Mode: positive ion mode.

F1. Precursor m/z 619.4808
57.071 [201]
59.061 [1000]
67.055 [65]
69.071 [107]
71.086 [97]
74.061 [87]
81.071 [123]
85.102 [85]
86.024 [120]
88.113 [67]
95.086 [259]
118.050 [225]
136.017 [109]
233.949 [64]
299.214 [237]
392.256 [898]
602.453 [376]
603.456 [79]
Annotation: Candidate ion formulas, none certain: C35H63N4O5+ (87% of fragment height). Fragments with one fitting formula: 118.050 C4H8NO3+, 95.086 C7H11+, 59.061 C2H7N2+. It comes off at 10.4 min.

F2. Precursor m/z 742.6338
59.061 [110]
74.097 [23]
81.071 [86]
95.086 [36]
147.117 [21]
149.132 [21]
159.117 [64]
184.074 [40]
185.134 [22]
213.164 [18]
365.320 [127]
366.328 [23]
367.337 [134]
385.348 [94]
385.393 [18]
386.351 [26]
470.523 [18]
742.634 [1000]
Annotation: Fragments with one fitting formula: 159.117 C12H15+, 81.071 C6H9+, 59.061 C2H7N2+. It comes off at 10.5 min.

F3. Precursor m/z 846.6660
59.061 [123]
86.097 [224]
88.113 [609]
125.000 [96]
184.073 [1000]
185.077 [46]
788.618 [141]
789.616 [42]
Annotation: Fragments with one fitting formula: 88.113 C5H14N+, 86.097 C5H12N+, 59.061 C2H7N2+. It comes off at 10.5 min.

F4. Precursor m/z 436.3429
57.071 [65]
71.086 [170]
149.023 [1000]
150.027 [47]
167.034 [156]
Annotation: Peaks explained: 167.034 C8H7O4+, 149.023 C8H5O3+, 71.086 C5H11+, 57.071 C4H9+. C26H46NO4+; most likely C26H42O4 as [M+NH4]+. No structure assigned. Class: Benzene and substituted derivatives. Estimated probability 0.93. It comes off at 10.5 min.
Ranked candidates for C26H42O4 [M+NH4]+: Dinonyl phthalate, CCCCCCCCCOC(=O)c1ccccc1C(=O)OCCCCCCCCC 0.11 | Octyl decyl phthalate, CCCCCCCCCCOC(=O)c1ccccc1C(=O)OCCCCCCCC 0.05 | 1-O-heptyl 2-O-undecyl benzene-1,2-dicarboxylate, CCCCCCCCCCCOC(=O)c1ccccc1C(=O)OCCCCCCC 0.04 | bis(2-ethylheptyl) benzene-1,2-dicarboxylate, CCCCCC(CC)COC(=O)c1ccccc1C(=O)OCC(CC)CCCCC 0.03 | none of these 0.77

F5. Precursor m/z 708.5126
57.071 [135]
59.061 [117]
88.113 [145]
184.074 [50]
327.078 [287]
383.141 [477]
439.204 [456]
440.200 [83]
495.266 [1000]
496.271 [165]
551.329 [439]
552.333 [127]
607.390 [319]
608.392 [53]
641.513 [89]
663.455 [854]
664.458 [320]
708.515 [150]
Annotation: Neutral losses: C2H7N to 663.455. Fragments with one fitting formula: 88.113 C5H14N+, 59.061 C2H7N2+, 57.071 C4H9+. It comes off at 10.5 min.

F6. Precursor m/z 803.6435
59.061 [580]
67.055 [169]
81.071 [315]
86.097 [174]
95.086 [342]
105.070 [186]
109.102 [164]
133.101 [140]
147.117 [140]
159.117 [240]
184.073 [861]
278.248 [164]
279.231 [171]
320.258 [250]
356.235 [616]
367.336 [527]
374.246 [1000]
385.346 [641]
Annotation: Fragments with one fitting formula: 95.086 C7H11+, 81.071 C6H9+, 59.061 C2H7N2+. It comes off at 10.6 min.

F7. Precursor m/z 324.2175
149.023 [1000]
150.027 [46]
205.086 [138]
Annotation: [M+NH4]+ of C18H26O4; a weak lead is 2-O-(3-methylbutyl) 1-O-pentyl benzene-1,2-dicarboxylate, CCCCCOC(=O)c1ccccc1C(=O)OCCC(C)C or something close to it. Class: Benzene and substituted derivatives. Estimated probability 0.51. It comes off at 10.7 min.

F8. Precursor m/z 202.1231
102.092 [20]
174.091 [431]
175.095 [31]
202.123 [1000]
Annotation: Peaks explained: 174.091 C11H12NO+, 102.092 C5H12NO+. [M+H]+ of C13H15NO; best candidate, uncertain: 6-ethoxy-2,4-dimethylquinoline, CCOc1ccc2nc(C)cc(C)c2c1. Estimated probability 0.66. It comes off at 10.7 min.
Ranked candidates for C13H15NO [M+H]+: 6-ethoxy-2,4-dimethylquinoline, CCOc1ccc2nc(C)cc(C)c2c1 0.66 | none of these 0.34

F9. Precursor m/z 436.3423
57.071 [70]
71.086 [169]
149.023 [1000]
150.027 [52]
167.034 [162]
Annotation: Fragments: 167.034 C8H7O4+, 149.023 C8H5O3+, 71.086 C5H11+, 57.071 C4H9+. C26H46NO4+; most likely C26H42O4 as [M+NH4]+. No structure assigned. Class: Benzene and substituted derivatives. Estimated probability 0.93. It comes off at 10.8 min.
Ranked candidates for C26H42O4 [M+NH4]+: Dinonyl phthalate, CCCCCCCCCOC(=O)c1ccccc1C(=O)OCCCCCCCCC 0.11 | Octyl decyl phthalate, CCCCCCCCCCOC(=O)c1ccccc1C(=O)OCCCCCCCC 0.05 | 1-O-heptyl 2-O-undecyl benzene-1,2-dicarboxylate, CCCCCCCCCCCOC(=O)c1ccccc1C(=O)OCCCCCCC 0.04 | bis(2-ethylheptyl) benzene-1,2-dicarboxylate, CCCCCC(CC)COC(=O)c1ccccc1C(=O)OCC(CC)CCCCC 0.03 | none of these 0.77

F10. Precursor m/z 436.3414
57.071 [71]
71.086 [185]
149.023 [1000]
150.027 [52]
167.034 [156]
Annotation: Assigned ions: 149.023 C8H5O3+, 71.086 C5H11+. C26H46NO4+; most likely C26H42O4 as [M+NH4]+. No structure assigned. Class: Benzene and substituted derivatives. Estimated probability 0.93. It comes off at 11.0 min.
Ranked candidates for C26H42O4 [M+NH4]+: Dinonyl phthalate, CCCCCCCCCOC(=O)c1ccccc1C(=O)OCCCCCCCCC 0.11 | Octyl decyl phthalate, CCCCCCCCCCOC(=O)c1ccccc1C(=O)OCCCCCCCC 0.05 | 1-O-heptyl 2-O-undecyl benzene-1,2-dicarboxylate, CCCCCCCCCCCOC(=O)c1ccccc1C(=O)OCCCCCCC 0.04 | bis(2-ethylheptyl) benzene-1,2-dicarboxylate, CCCCCC(CC)COC(=O)c1ccccc1C(=O)OCC(CC)CCCCC 0.03 | none of these 0.77

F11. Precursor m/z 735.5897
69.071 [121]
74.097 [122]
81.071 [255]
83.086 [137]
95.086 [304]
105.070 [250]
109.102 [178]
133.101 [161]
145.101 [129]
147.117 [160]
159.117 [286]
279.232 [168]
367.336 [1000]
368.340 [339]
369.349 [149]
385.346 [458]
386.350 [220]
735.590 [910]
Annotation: Peaks explained: 159.117 C12H15+, 133.101 C10H13+, 109.102 C8H13+, 105.070 C8H9+, 95.086 C7H11+, 81.071 C6H9+. Tentative composition C46H80NaO5+. Estimated probability 0.59. It comes off at 11.0 min.

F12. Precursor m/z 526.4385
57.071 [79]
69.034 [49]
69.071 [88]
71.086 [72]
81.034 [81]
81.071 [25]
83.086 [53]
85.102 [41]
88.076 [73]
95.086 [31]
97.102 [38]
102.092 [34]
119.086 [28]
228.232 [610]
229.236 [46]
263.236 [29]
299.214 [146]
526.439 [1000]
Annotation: Candidate ion formulas, none certain: C31H61NO3P+ (96% of fragment height). Fragments with one fitting formula: 81.034 C5H5O+, 69.071 C5H9+, 57.071 C4H9+. It comes off at 11.0 min.

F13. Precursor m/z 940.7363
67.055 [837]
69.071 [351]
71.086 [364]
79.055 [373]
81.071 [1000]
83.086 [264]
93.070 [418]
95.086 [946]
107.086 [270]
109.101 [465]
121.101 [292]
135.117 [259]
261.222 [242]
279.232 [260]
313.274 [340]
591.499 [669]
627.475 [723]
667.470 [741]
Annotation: Fragments with one fitting formula: 95.086 C7H11+, 81.071 C6H9+, 67.055 C5H7+. It comes off at 11.1 min.

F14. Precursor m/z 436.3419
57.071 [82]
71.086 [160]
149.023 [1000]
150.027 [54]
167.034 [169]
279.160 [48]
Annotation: Peaks explained: 167.034 C8H7O4+, 149.023 C8H5O3+, 71.086 C5H11+, 57.071 C4H9+. C26H46NO4+; most likely C26H42O4 as [M+NH4]+. No structure assigned. Class: Benzene and substituted derivatives. Estimated probability 0.93. It comes off at 11.1 min.
Ranked candidates for C26H42O4 [M+NH4]+: Dinonyl phthalate, CCCCCCCCCOC(=O)c1ccccc1C(=O)OCCCCCCCCC 0.11 | Octyl decyl phthalate, CCCCCCCCCCOC(=O)c1ccccc1C(=O)OCCCCCCCC 0.05 | 1-O-heptyl 2-O-undecyl benzene-1,2-dicarboxylate, CCCCCCCCCCCOC(=O)c1ccccc1C(=O)OCCCCCCC 0.04 | bis(2-ethylheptyl) benzene-1,2-dicarboxylate, CCCCCC(CC)COC(=O)c1ccccc1C(=O)OCC(CC)CCCCC 0.03 | none of these 0.77

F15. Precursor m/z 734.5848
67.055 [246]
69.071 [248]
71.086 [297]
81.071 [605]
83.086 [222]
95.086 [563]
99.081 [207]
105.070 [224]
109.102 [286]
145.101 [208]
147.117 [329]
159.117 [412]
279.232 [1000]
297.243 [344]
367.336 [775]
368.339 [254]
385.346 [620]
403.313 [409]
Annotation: Fragments with one fitting formula: 159.117 C12H15+, 95.086 C7H11+, 81.071 C6H9+. It comes off at 11.1 min.

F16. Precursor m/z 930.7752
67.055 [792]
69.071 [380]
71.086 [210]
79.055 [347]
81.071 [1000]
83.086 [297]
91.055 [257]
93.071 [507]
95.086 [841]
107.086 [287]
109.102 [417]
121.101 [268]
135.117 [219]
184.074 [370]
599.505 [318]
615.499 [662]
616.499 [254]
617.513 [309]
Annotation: Fragments with one fitting formula: 95.086 C7H11+, 81.071 C6H9+, 67.055 C5H7+. It comes off at 11.2 min.

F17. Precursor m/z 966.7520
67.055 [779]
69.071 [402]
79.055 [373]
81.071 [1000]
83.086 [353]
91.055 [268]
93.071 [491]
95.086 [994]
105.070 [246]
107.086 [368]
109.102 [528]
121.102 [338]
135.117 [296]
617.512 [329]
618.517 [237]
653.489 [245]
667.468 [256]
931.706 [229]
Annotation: Fragments with one fitting formula: 95.086 C7H11+, 81.071 C6H9+, 67.055 C5H7+. It comes off at 11.2 min.

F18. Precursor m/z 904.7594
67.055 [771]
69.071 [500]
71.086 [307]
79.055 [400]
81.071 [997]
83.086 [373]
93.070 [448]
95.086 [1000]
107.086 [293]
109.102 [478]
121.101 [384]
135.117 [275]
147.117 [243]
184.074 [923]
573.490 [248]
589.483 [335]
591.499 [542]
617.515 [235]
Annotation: Fragments with one fitting formula: 95.086 C7H11+, 81.071 C6H9+, 67.055 C5H7+. It comes off at 11.2 min.

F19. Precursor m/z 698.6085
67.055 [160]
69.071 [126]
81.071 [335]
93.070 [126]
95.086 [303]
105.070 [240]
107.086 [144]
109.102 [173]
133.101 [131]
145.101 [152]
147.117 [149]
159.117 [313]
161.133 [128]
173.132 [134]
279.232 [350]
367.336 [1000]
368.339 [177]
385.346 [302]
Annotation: Peaks explained: 367.336 C27H43+, 279.232 C18H31O2+, 81.071 C6H9+. C45H80NO4+; most likely C45H76O4 as [M+NH4]+. No structure assigned. Class: Steroids and steroid derivatives. Estimated probability 0.80. It comes off at 11.2 min.

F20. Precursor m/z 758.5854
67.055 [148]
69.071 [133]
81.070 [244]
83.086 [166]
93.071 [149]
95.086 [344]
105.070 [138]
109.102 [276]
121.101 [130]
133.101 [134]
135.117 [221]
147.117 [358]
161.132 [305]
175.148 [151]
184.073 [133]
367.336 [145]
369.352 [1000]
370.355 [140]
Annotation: Fragments with one fitting formula: 161.132 C12H17+, 147.117 C11H15+, 95.086 C7H11+. It comes off at 11.2 min.

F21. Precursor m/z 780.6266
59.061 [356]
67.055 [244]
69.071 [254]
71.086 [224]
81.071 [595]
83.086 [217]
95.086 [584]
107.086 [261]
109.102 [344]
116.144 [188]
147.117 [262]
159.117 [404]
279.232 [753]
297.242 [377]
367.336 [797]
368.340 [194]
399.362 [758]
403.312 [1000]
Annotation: Fragments with one fitting formula: 159.117 C12H15+, 95.086 C7H11+, 81.071 C6H9+. It comes off at 11.2 min.

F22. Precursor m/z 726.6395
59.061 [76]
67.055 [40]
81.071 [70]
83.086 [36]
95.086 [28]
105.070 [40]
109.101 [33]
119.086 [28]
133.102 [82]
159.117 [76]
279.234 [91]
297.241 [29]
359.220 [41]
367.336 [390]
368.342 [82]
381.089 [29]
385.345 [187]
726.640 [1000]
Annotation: Main product ions: 385.345 C27H45O+, 367.336 C27H43+, 279.234 C18H31O2+, 133.102 C10H13+. A weak lead: CE 20:2;O2, C47H80O4, [M+NH4]+. Estimated probability 0.67. It comes off at 11.2 min.

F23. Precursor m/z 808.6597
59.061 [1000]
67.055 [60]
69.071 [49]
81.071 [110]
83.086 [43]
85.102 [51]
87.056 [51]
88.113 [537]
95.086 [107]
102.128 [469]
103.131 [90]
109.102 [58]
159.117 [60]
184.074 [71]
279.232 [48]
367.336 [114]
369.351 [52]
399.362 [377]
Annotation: Tentative composition C48H90NO8+. The call may need more than this one scan. Estimated probability 0.66. It comes off at 11.3 min.

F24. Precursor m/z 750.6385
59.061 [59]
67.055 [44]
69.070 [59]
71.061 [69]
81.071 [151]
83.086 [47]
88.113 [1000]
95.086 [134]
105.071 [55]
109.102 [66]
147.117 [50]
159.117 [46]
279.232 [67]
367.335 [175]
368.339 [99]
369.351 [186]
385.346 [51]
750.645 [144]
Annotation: Fragment formulas: 369.351 C27H45+, 367.335 C27H43+, 95.086 C7H11+, 81.071 C6H9+. Tentative composition C49H84NO4+. Estimated probability 0.50. It comes off at 11.3 min.

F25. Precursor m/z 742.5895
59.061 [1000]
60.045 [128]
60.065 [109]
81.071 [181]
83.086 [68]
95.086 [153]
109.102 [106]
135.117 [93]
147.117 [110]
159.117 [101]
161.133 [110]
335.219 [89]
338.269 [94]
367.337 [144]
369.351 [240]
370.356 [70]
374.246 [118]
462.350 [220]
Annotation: Fragments with one fitting formula: 95.086 C7H11+, 81.071 C6H9+, 59.061 C2H7N2+. It comes off at 11.3 min.

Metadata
Species: Homo sapiens
Extract: chloroform/methanol (2:1)
Material: plasma
Dataset: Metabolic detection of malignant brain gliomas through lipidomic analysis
